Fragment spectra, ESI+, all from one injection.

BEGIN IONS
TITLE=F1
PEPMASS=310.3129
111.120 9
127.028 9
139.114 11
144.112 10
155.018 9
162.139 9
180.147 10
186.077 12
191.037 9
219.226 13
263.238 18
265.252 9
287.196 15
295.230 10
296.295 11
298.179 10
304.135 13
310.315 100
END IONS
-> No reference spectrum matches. Formula: undetermined. tR 471 s.

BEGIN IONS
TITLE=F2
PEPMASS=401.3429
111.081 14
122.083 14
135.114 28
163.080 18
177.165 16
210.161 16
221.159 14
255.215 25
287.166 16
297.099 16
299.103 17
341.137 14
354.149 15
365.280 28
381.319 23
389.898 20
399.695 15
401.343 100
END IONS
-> Ion formula probably C27H45O2+. A better scan would help confirm this. Much of the strong signal is not assigned to this ion. tR 384 s.

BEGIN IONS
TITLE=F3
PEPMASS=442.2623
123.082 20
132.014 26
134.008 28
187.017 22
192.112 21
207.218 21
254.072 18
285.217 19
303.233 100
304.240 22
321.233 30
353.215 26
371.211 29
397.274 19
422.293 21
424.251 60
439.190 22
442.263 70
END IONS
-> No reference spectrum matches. Formula: undetermined. Losses from the precursor: H2O to 424.251. tR 392 s.

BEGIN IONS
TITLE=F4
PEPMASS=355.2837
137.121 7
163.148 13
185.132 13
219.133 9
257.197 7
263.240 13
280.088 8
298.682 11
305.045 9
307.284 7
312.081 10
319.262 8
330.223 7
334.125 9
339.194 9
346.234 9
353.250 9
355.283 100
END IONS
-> Ion formula probably C21H39O4+. tR 427 s.

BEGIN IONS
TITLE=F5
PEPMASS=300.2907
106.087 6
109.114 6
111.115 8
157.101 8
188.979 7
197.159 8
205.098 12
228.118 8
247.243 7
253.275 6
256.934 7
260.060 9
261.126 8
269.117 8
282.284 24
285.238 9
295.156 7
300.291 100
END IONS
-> Ion formula probably C18H38NO2+. tR 402 s.

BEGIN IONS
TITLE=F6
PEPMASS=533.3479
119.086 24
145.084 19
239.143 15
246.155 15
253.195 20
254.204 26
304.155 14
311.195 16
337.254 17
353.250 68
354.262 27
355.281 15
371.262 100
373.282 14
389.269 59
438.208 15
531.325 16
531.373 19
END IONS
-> Ion formula probably C31H49O7+. Much of the strong signal is not assigned to this ion. tR 390 s.

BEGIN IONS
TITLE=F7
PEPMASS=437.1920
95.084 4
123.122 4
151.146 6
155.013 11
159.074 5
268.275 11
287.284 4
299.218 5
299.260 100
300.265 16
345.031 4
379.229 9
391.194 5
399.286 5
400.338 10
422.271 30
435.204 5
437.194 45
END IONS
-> Ion formula C24H30NaO6+; adduct and structure open. Another ion of the same compound would help confirm this. Much of the strong signal is not assigned to this ion. tR 423 s.

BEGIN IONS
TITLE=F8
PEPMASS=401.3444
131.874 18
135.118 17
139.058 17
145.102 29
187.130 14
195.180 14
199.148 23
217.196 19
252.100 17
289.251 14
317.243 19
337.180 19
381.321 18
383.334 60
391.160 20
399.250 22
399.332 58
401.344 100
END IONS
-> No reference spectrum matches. Candidate ion formulas, none certain: C24H49O2S+ (46% of fragment height). Losses from the precursor: H2O to 383.334. Fragments with one fitting formula: 135.118 C10H15+. tR 429 s.

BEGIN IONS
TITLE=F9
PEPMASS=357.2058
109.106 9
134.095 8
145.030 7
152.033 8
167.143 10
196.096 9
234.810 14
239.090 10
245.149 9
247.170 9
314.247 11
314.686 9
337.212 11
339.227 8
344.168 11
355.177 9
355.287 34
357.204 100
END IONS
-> Ion formula probably C20H30NaO4+. Another ion of the same compound would help confirm this. tR 431 s.

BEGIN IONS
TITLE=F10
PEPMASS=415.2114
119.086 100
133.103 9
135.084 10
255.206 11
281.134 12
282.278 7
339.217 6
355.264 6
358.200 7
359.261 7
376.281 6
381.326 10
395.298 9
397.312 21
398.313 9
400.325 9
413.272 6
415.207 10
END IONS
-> Ion formula probably C24H31O6+. tR 422 s.
Peak formulas, by exact mass: 119.086 C9H11+ | 133.103 C10H13+ | 281.134 C22H17+ (loss of C2H14O6) | 415.207 C24H31O6+ precursor
Chance of each structure: CCc1ccc(C2OC3COC(c4ccc(CC)cc4)OC3C(C(O)CO)O2)cc1 as [M+H]+ 14% | Dimethyldibenzylidene sorbitol, Cc1ccc(C2OC3COC(c4ccc(C)c(C)c4)OC3C(C(O)CO)O2)cc1C as [M+H]+ 8% | Schizandrin, COc1cc2c(c(OC)c1OC)-c1c(cc(OC)c(OC)c1OC)CC(C)(O)C(C)C2 as [M+H-H2O]+ 3% | other 75%

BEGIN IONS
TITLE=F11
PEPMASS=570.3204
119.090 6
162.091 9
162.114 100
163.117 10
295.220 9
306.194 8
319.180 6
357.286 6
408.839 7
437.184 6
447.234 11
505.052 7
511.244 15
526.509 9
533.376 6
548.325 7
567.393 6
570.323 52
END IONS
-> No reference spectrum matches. Formula: undetermined. Losses from the precursor: C3H9N to 511.244. tR 387 s.

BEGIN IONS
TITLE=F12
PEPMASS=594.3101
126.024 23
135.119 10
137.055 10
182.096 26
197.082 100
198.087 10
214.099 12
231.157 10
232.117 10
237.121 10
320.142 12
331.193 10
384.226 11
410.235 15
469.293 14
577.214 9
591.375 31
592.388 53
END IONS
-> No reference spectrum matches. Formula: undetermined. tR 452 s.

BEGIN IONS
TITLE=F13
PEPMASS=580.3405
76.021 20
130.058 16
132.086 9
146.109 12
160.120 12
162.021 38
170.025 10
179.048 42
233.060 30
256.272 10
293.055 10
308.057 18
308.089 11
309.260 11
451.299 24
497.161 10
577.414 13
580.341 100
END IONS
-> Ion formula probably C30H50N3O6S+. A better scan would help confirm this. tR 451 s.
Peak formulas, by exact mass: 76.021 C2H6NS+ | 162.021 C5H8NO3S+ | 256.272 C15H34N3+ | 451.299 C25H43N2O3S+ (loss of C5H7NO3) | 580.341 C30H50N3O6S+ precursor
Chance of each structure for C30H49N3O6S [M+H]+: CC(C)=CCCC(C)=CCCC(C)=CCCC(C)=CCSCC(NC(=O)CCC(N)C(=O)O)C(=O)NCC(=O)O 27% | CC(C)=CCCC(C)=CCCC(C)=CCCC(C)=CCNC(CCC(=O)NC(CS)C(=O)NCC(=O)O)C(=O)O 5% | other 68%

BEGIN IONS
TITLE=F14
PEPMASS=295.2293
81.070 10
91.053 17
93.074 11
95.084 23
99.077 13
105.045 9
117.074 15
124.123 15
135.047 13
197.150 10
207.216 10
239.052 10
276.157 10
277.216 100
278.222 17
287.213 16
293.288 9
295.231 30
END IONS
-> Ion formula probably C18H31O3+. Likely class: Fatty Acyls. tR 472 s.
Peak formulas, by exact mass: 81.070 C6H9+ | 91.053 C7H7+ | 277.216 C18H29O2+ (loss of H2O)

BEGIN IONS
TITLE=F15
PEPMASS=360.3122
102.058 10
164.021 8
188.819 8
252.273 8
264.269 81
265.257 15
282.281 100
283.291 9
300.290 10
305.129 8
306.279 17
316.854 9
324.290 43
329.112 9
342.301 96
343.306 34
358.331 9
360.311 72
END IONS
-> A weak lead: Cer 20:0;O3, C20H41NO4, [M+H]+. tR 465 s.
Peak formulas, by exact mass: 264.269 C18H34N+ (loss of C2H8O4) | 282.281 C18H36NO+ (loss of C2H6O3) | 300.290 C18H38NO2+ (loss of C2H4O2) | 306.279 C20H36NO+ (loss of 3 H2O) | 324.290 C20H38NO2+ (loss of 2 H2O) | 342.301 C20H40NO3+ (loss of H2O) | 360.311 C20H42NO4+ precursor

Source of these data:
Organism or sample type: Mus musculus
Acquired on: maXis
Preparation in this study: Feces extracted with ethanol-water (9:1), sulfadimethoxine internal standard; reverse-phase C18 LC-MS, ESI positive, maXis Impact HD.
Antibiotics: none
Extract: ethanol-water (9:1)
Material: feces
Treatment: high-fat diet
Time: 6 months
Health: NASH, obese, no b or t cells
Method: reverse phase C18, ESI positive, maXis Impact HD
Strain: C57Bl/6
Dataset: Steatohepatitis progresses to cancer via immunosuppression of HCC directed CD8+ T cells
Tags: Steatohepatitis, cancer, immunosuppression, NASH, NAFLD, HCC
